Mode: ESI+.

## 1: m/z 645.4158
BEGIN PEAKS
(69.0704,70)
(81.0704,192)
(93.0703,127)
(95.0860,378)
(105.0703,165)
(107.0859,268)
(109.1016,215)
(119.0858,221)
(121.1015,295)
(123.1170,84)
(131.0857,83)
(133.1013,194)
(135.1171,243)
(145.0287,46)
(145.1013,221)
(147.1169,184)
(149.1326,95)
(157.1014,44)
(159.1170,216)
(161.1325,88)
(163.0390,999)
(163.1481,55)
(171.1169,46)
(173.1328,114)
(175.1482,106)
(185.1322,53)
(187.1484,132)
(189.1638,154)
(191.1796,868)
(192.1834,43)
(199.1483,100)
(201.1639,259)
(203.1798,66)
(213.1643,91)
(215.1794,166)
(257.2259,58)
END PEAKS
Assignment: By mass alone: 119.0858 C9H11+, 109.1016 C8H13+, 107.0859 C8H11+, 95.0860 C7H11+, 81.0704 C6H9+. Eluted at 391 s.

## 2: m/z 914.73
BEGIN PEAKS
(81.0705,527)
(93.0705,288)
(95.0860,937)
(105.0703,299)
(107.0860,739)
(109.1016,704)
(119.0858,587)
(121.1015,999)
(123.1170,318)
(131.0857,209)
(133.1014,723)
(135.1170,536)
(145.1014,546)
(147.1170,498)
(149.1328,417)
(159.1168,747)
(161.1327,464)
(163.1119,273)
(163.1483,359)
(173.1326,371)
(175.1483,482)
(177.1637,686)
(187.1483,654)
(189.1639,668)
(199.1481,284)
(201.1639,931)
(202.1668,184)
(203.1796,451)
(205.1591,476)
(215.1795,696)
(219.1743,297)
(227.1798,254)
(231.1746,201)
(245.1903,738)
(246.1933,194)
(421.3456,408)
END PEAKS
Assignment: Best ion formula, uncertain: C60H97O6+. The selected precursor is its M+1 isotope peak. Estimated probability 0.79. Eluted at 388 s.

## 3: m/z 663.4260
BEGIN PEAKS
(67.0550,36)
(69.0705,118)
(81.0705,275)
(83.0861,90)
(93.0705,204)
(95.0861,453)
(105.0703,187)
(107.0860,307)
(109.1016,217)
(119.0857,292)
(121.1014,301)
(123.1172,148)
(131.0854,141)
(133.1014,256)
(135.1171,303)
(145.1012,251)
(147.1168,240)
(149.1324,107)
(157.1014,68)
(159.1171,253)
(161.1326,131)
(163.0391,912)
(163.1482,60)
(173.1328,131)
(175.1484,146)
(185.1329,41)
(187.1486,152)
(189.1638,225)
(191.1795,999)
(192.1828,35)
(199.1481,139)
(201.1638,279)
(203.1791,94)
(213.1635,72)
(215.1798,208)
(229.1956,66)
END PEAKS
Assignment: By mass alone: 119.0857 C9H11+, 109.1016 C8H13+, 107.0860 C8H11+, 95.0861 C7H11+, 81.0705 C6H9+. Eluted at 391 s.

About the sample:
Organism or sample type: Euphorbiaceae
Instrument: Q-Exactive Plus
Preparation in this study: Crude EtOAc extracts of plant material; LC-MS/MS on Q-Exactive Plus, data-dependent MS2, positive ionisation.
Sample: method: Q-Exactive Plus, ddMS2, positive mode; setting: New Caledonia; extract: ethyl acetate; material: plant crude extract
Project: New Caledonian Euphorbiaceae part2
